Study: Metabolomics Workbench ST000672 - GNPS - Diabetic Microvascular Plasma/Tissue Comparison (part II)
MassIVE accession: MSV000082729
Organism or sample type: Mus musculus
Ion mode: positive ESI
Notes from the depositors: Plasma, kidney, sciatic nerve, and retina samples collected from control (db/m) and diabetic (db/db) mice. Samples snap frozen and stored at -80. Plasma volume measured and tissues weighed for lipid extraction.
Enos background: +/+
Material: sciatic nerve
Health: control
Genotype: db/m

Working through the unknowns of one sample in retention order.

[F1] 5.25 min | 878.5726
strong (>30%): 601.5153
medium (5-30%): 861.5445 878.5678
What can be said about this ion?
Likely formula C45H81O13P ([M+NH4]+, ion C45H85NO13P+). Estimated probability 0.82.
Peak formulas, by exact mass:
- 601.5153 C39H69O4+
- 861.5445 C45H82O13P+ loss of NH3
- 878.5678 C45H85NO13P+ (precursor)

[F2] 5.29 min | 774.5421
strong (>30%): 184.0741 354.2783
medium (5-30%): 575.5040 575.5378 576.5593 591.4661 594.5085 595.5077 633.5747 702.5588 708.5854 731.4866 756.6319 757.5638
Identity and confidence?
Ion formula probably C45H77NO7P+. Estimated probability 0.73.
Peak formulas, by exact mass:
- 184.0741 C5H15NO4P+
- 575.5040 C37H67O4+ loss of C8H10NO3P
- 575.5378 C38H71O3+ loss of C7H6NO4P
- 702.5588 C43H77NO4P+ loss of C2O3
- 731.4866 C42H70NO7P+•
Structure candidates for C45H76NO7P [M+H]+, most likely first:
- CCC=CCC=CCC=CCC=CCC=CCC=CCCC(=O)NCCOP(=O)(O)OCC(O)COC=CCCCCCCC=CCCCCCCCC: 0.05
- CCC=CCC=CCC=CCC=CCC=CCC=CCCC(=O)NCCOP(=O)(O)OCC(O)COC=CCCCCCCCCCCC=CCCCC: 0.05
- CCC=CCC=CCC=CCC=CCC=CCC=CCCC(=O)NCCOP(=O)(O)OCC(O)COC=CCCCCCCCCC=CCCCCCC: 0.04
- CCC=CCC=CCC=CCC=CCC=CCC=CCCC(=O)NCCOP(=O)(O)OCC(O)COCCCCCCCCC=CCC=CCCCCC: 0.03
- something else: 0.83

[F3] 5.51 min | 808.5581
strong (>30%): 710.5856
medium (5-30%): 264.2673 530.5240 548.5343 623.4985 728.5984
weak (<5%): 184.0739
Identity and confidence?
The ion is C42H82NO11S+.

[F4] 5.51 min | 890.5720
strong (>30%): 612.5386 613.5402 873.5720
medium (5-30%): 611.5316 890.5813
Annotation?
Ion formula probably C46H85NO13P+. A better scan would help confirm this. Estimated probability 0.81.
Peak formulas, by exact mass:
- 613.5402 C37H73O6+
- 873.5720 C46H84NO12P+•
- 890.5813 C46H85NO13P+ (precursor)

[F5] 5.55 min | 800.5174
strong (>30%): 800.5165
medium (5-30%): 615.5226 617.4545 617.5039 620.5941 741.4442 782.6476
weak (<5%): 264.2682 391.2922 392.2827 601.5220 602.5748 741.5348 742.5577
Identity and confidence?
Ion formula probably C44H76NNaO8P+. Class: Glycerophospholipids. A better scan would help confirm this. Estimated probability 0.75.
Peak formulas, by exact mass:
- 264.2682 C18H34N+
- 741.4442 C41H67NaO8P+ loss of C3H9N
- 800.5165 C44H76NNaO8P+ (precursor)

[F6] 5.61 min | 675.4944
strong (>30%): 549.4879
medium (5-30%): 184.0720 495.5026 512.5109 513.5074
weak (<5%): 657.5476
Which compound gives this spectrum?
Likely formula C37H71O8P ([M+H]+, ion C37H72O8P+). Class: Glycerophospholipids. Estimated probability 0.82.
Peak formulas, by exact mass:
- 184.0720 C9H12O4+•
- 549.4879 C35H65O4+ loss of C2H7O4P
Structure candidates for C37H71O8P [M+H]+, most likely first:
- CCCCCCC=CCCCCCCCC(=O)OC(COC(=O)CCCCCCCCCCCCCCC)COP(=O)(O)OCC: 0.29
- CCCCCCCCC=CCCCCCCCCCC(=O)OC(COC(=O)CCCCCCCCCCC)COP(=O)(O)OCC: 0.16
- CCCCCCCCCC=CCCCCCCCC(=O)OC(COC(=O)CCCCCCCCCCCC)COP(=O)(O)OCC: 0.06
- CCCCCCCCC=CCCCCCCCC(=O)OC(COC(=O)CCCCCCCCCCCCC)COP(=O)(O)OCC: 0.06
- CCCCCCCC=CCCCCCCCC(=O)OC(COC(=O)CCCCCCCCCCCCCC)COP(=O)(O)OCC: 0.05
- something else: 0.38

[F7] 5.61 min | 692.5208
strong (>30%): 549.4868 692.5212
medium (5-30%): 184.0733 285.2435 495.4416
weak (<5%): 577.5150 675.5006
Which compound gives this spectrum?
Ion formula probably C37H75NO8P+. Estimated probability 0.65.
Peak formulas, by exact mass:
- 184.0733 C5H15NO4P+
- 285.2435 C17H33O3+
- 495.4416 C31H59O4+ loss of C6H16NO4P
- 549.4868 C35H65O4+ loss of C2H10NO4P
- 692.5212 C37H75NO8P+ (precursor)
Structure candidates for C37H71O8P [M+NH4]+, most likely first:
- CCCCCCCCC=CCCCCCCCC(=O)OC(COC(=O)CCCCCCCCCCCCC)COP(=O)(O)OCC: 0.24
- something else: 0.76

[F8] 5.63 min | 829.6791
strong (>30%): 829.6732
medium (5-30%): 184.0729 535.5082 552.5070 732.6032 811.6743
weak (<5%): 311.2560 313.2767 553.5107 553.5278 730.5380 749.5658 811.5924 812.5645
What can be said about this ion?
Ion formula probably C47H94N2O7P+. Estimated probability 0.56.
Peak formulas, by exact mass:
- 184.0729 C5H15NO4P+
- 311.2560 C19H35O3+
- 553.5278 C34H69N2O3+
- 732.6032 C45H83NO4P+ loss of C2H11NO3
- 829.6732 C47H94N2O7P+ (precursor)

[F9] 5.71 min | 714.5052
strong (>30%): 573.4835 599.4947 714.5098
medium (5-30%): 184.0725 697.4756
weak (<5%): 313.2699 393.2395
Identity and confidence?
Ion formula probably C39H73NO8P+. A better scan would help confirm this. Estimated probability 0.75.
Peak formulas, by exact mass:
- 184.0725 C5H15NO4P+
- 393.2395 C19H38O6P+
- 599.4947 C38H65NO4+•
- 697.4756 C39H70O8P+ loss of NH3
- 714.5098 C39H73NO8P+ (precursor)

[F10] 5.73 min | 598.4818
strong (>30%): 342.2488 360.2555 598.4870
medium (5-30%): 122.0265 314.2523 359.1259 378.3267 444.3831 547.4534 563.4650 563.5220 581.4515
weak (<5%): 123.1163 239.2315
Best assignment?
Ion formula probably C38H64NO4+.

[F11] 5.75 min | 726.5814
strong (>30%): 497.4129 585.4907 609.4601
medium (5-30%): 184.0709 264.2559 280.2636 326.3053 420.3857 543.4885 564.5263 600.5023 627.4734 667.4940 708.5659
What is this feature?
Formula candidates: C42H81NO6P+ (score 0.09, explains 80%).

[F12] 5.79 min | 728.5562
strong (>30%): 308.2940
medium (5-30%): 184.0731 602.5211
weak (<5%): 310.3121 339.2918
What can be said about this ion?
Likely formula C41H78NO7P ([M+H]+, ion C41H79NO7P+). Estimated probability 0.81.
Peak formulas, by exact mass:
- 184.0731 C5H15NO4P+
- 308.2940 C20H38NO+
- 310.3121 C20H40NO+
Structure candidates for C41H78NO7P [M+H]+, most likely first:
- CCCCCC=CCC=CCCCCCCCCOCC(O)COP(=O)(O)OCCNC(=O)CCCCCCCCCC=CCCCCCC: 0.10
- something else: 0.90

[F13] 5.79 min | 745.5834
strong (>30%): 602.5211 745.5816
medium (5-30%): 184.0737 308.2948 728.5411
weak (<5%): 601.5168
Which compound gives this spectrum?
Ion formula probably C41H82N2O7P+.

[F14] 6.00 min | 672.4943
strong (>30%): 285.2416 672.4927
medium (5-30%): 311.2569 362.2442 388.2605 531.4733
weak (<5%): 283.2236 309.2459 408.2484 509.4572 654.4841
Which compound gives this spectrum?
Tentatively the lipid PE O-32:3 (C37H70NO7P, [M+H]+). Estimated probability 0.66.
Peak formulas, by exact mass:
- 285.2416 C17H33O3+
- 311.2569 C19H35O3+
- 362.2442 C18H37NO4P+
- 388.2605 C20H39NO4P+
- 408.2484 C19H39NO6P+
- 509.4572 C32H61O4+ loss of C5H10NO3P
- 654.4841 C37H69NO6P+ loss of H2O
- 672.4927 C37H71NO7P+ (precursor)

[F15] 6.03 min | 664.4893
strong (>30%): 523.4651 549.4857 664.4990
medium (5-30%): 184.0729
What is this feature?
Formula candidates: C35H71NO8P+ (score 0.68, explains 87%). The first would be C35H70NO8P as [M+H]+.

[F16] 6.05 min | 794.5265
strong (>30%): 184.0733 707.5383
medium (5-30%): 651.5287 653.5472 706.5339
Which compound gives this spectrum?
Tentatively the lipid PS O-36:3 (C42H78NO9P, [M+Na]+). This ion alone may not settle the call. Estimated probability 0.51.

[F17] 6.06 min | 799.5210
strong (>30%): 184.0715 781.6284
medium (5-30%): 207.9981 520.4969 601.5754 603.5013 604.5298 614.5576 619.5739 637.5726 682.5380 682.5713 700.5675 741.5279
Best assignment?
Ion formula probably C42H76N2O10P+.

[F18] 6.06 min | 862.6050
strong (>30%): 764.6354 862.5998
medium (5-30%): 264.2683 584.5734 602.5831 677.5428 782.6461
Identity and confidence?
The ion is C46H88NO11S+.

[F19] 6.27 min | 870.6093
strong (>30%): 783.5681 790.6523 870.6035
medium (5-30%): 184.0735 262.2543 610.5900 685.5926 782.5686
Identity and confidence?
Tentatively the lipid SHexCer 42:3;O2 (C48H89NO11S, [M+H-H2O]+). This ion alone may not settle the call. Estimated probability 0.53.
Peak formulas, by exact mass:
- 184.0735 C9H12O4+•
- 262.2543 C18H32N+
- 610.5900 C42H76NO+
- 685.5926 C45H81O2S+ loss of C3H7NO8
- 782.5686 C45H82O8S+•
- 783.5681 C44H81NO8S+•
- 790.6523 C48H88NO7+ loss of SO3
- 870.6035 C48H88NO10S+ (precursor)

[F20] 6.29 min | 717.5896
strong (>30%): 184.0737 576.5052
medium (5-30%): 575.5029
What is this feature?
The ion is C40H82N2O6P+.

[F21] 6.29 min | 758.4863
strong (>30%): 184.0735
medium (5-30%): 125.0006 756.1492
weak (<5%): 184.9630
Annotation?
Formula candidates: C40H74NO8P2+ (score 0.20, explains 71%).

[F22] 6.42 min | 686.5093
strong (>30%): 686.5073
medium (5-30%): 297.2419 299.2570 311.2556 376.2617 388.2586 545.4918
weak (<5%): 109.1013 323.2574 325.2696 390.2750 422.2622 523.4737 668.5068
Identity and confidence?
The ion is C38H73NO7P+. Estimated probability 0.97.
Peak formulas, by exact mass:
- 109.1013 C8H13+
- 297.2419 C18H33O3+
- 299.2570 C18H35O3+
- 323.2574 C20H35O3+
- 388.2586 C20H39NO4P+
- 390.2750 C20H41NO4P+
- 523.4737 C33H63O4+ loss of C5H10NO3P
- 545.4918 C36H65O3+ loss of C2H8NO4P
- 686.5073 C38H73NO7P+ (precursor)

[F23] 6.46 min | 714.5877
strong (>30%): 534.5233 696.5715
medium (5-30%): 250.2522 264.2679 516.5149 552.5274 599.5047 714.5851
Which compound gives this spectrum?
The ion is C41H80NO8+.

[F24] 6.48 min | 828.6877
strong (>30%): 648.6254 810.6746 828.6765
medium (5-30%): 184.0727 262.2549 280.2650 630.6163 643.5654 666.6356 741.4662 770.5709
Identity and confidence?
Precursor loses C6H10O5 to 666.6356, C6H12O6 to 648.6254.

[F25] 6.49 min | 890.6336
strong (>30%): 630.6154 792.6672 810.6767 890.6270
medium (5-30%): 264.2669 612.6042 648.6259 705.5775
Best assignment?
Tentatively the lipid SHexCer 42:2;O2 (C48H91NO11S, [M+H]+). Estimated probability 0.64.
Peak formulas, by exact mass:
- 264.2669 C18H34N+
- 630.6154 C42H80NO2+
- 648.6259 C42H82NO3+
- 705.5775 C47H77O4+ loss of CH15NO7S
- 792.6672 C48H90NO7+ loss of H2O4S
- 810.6767 C48H92NO8+ loss of SO3

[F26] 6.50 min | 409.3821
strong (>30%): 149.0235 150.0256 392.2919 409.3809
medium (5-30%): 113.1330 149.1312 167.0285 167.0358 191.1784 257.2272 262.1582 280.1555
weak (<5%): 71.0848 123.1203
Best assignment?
Small ions: 113.1330 C8H17+, 71.0848 C5H11+.

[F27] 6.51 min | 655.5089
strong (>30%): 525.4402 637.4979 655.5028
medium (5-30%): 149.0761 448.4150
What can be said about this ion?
Ion formula probably C37H71N2O5S+. Estimated probability 0.53.
Peak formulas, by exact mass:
- 448.4150 C29H54NO2+
- 525.4402 C34H57N2O2+ loss of C3H14O3S
- 637.4979 C37H69N2O4S+ loss of H2O
- 655.5028 C37H71N2O5S+ (precursor)

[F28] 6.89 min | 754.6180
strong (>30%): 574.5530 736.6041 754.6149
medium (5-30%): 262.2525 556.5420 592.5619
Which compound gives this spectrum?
Tentatively the lipid HexCer 38:2;O2 (C44H83NO8, [M+H]+). Estimated probability 0.65.
Peak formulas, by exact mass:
- 262.2525 C18H32N+
- 574.5530 C38H72NO2+ loss of C6H12O6
- 736.6041 C44H82NO7+ loss of H2O
- 754.6149 C44H84NO8+ (precursor)

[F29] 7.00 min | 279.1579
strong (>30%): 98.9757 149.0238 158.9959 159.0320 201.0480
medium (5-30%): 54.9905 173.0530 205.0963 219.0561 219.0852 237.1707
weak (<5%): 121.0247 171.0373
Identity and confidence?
Reads as calcium adduct ion (CaC10H27N2O4+). Estimated probability 0.73.
